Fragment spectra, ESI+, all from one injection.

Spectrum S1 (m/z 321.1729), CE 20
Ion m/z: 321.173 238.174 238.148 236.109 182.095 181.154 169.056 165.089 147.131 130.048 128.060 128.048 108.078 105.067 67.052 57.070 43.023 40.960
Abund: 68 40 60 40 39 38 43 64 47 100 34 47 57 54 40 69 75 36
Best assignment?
Small ions: 57.070 C4H9+. Elutes at 615 s.

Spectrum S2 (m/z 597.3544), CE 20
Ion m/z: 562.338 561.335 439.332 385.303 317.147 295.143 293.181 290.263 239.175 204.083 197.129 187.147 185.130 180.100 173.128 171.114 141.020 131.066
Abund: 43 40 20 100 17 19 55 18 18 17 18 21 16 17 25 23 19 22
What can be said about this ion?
Best ion formula, uncertain: C32H53O10+. A better scan would help confirm this. Elutes at 615 s.

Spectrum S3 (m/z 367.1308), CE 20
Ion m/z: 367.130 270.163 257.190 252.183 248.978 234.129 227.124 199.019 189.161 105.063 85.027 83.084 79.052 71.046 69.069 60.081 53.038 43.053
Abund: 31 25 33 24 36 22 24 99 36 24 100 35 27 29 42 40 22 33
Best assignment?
Small ions: 83.084 C6H11+, 69.069 C5H9+, 60.081 C3H10N+, 43.053 C3H7+. Elutes at 616 s.

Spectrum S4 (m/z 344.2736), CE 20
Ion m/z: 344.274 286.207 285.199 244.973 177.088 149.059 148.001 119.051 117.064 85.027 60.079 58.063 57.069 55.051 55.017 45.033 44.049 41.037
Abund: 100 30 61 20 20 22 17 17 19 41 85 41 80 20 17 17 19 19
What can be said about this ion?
The ion is C19H38NO4+. A better scan would help confirm this. (p = 0.96). Elutes at 616 s.
Peaks: m/z 41.037 C3H5+ | m/z 44.049 C2H6N+ | m/z 45.033 C2H5O+ | m/z 55.017 C3H3O+ | m/z 57.069 C4H9+ | m/z 58.063 C3H8N+ | m/z 60.079 C3H10N+ | m/z 85.027 C4H5O2+ | m/z 149.059 C9H9O2+

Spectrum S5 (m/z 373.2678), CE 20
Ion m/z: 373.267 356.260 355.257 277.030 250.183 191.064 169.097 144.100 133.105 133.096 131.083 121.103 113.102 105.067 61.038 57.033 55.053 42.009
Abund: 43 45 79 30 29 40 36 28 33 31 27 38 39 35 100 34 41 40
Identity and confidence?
Best ion formula, uncertain: C24H37O3+. A better scan would help confirm this. Much of the strong signal is not assigned to this ion. Elutes at 617 s.

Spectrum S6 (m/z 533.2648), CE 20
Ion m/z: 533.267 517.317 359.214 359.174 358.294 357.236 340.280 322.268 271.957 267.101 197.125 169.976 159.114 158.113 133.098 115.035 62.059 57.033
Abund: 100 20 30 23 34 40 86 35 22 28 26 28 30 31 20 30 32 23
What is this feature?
Losses from the precursor: C6H8O6 to 357.236. Small ions: 62.059 C2H8NO+, 57.033 C3H5O+. Elutes at 617 s.

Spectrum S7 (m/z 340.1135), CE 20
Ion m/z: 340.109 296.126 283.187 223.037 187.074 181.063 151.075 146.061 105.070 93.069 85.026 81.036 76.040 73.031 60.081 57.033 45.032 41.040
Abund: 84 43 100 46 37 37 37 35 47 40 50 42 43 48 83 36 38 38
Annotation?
Losses from the precursor: CO2 to 296.126. Small ions: 76.040 C2H6NO2+, 60.081 C3H10N+, 57.033 C3H5O+, 45.032 C2H5O+, 41.040 C3H5+. Elutes at 617 s.

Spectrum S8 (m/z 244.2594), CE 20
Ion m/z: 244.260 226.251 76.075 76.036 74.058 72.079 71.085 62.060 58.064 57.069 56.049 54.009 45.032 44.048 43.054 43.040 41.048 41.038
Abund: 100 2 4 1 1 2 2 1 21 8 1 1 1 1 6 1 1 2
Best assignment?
The ion is C15H34NO+. A better scan would help confirm this. (p = 0.95). Elutes at 617 s.
Peaks: m/z 41.038 C3H5+ | m/z 43.054 C3H7+ | m/z 45.032 C2H5O+ | m/z 56.049 C3H6N+ | m/z 57.069 C4H9+ | m/z 58.064 C3H8N+ | m/z 62.060 C2H8NO+ | m/z 71.085 C5H11+ | m/z 72.079 C4H10N+ | m/z 76.075 C3H10NO+ | m/z 226.251 C15H32N+ (H2O lost) | m/z 244.260 C15H34NO+ (precursor)
Candidates, with the chance of each: dodecyl-(hydroxymethyl)-dimethylazanium, CCCCCCCCCCCC[N+](C)(C)CO as [M]+: 0.06 | 2-[dodecyl(methyl)amino]ethanol, CCCCCCCCCCCCN(C)CCO as [M+H]+: 0.05 | laurixamine, CCCCCCCCCCCCOCCCN as [M+H]+: 0.03 | something else: 0.86

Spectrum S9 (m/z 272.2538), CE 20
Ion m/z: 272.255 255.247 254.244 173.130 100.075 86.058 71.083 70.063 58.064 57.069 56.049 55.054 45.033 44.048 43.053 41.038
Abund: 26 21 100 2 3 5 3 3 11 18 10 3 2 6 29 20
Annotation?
Best ion formula, uncertain: C16H34NO2+. (p = 0.53). Elutes at 618 s.
Peaks: m/z 41.038 C3H5+ | m/z 43.053 C3H7+ | m/z 44.048 C2H6N+ | m/z 56.049 C3H6N+ | m/z 57.069 C4H9+ | m/z 58.064 C3H8N+ | m/z 86.058 C4H8NO+ | m/z 254.244 C16H32NO+ (H2O lost) | m/z 272.255 C16H34NO2+ (precursor)

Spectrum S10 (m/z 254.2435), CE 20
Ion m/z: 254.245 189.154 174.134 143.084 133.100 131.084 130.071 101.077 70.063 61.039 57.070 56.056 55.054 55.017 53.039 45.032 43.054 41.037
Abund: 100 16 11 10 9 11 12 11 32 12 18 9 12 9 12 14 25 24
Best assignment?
Best ion formula, uncertain: C16H32NO+. A better scan would help confirm this. (p = 0.88). Elutes at 618 s.
Peaks: m/z 41.037 C3H5+ | m/z 43.054 C3H7+ | m/z 45.032 C2H5O+ | m/z 53.039 C4H5+ | m/z 55.017 C3H3O+ | m/z 55.054 C4H7+ | m/z 57.070 C4H9+ | m/z 70.063 C4H8N+ | m/z 133.100 C10H13+ | m/z 254.245 C16H32NO+ (precursor)

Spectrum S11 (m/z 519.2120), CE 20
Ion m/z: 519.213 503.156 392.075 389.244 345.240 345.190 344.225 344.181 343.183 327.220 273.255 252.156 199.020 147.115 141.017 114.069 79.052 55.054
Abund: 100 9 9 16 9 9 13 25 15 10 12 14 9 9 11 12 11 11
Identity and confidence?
Best ion formula, uncertain: C25H36NaO10+. A better scan would help confirm this. (p = 0.80). Elutes at 618 s.
Peaks: m/z 55.054 C4H7+ | m/z 199.020 C6H8NaO6+ | m/z 343.183 C19H28NaO4+ | m/z 519.213 C25H36NaO10+ (precursor)

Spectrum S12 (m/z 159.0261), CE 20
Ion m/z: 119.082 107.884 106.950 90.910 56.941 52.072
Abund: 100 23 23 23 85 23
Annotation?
Likely inorganic or metal-containing ion. (p = 0.65). Elutes at 619 s.

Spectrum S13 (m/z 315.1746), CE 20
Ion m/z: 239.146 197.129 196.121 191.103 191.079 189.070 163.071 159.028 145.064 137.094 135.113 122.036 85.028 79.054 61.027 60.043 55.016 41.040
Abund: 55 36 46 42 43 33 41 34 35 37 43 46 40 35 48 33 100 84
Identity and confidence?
Losses from the precursor: C6H12O6 to 135.113. Small ions: 61.027 C2H5O2+, 60.043 C2H6NO+, 55.016 C3H3O+, 41.040 C3H5+. Elutes at 619 s.

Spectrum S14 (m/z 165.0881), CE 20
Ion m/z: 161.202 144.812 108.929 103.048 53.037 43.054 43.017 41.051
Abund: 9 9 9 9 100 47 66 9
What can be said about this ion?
Best ion formula, uncertain: C10H13O2+. A better scan would help confirm this. (p = 0.87). Elutes at 619 s.
Peaks: m/z 43.017 C2H3O+ | m/z 43.054 C3H7+ | m/z 53.037 C4H5+
Candidates for C10H12O2 [M+H]+, with the chance of each: 2,6-dimethylocta-2,4,6-trienedial, CC(C=O)=CC=CC(C)=CC=O: 0.08 | 4-Methoxy-2,3-dimethylbenzaldehyde, COc1ccc(C=O)c(C)c1C: 0.04 | something else: 0.88

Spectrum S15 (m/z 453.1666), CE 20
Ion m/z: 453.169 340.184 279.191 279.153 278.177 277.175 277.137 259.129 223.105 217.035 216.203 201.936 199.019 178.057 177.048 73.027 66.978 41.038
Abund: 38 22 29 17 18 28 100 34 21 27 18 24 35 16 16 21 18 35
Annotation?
Best ion formula, uncertain: C20H30NaO10+. A better scan would help confirm this. (p = 0.83). Elutes at 619 s.
Peaks: m/z 41.038 C3H5+ | m/z 66.978 CNaO2+ | m/z 73.027 C3H5O2+ | m/z 217.035 C8H9O7+ | m/z 277.137 C14H22NaO4+ | m/z 279.153 C14H24NaO4+ | m/z 453.169 C20H30NaO10+ (precursor)

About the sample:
Species: Homo sapiens
MS platform: Bruker TIMS tof MS
Sample: extract: untreated raw urine; material: urine; sample source: Urine; chromatography: Reversed phase; Bruker Intensity Solo 1.8 C18-2 (2.1 × 100 mm 1.8 μm 90 Å); factor: Metabolite peak Area
Dataset: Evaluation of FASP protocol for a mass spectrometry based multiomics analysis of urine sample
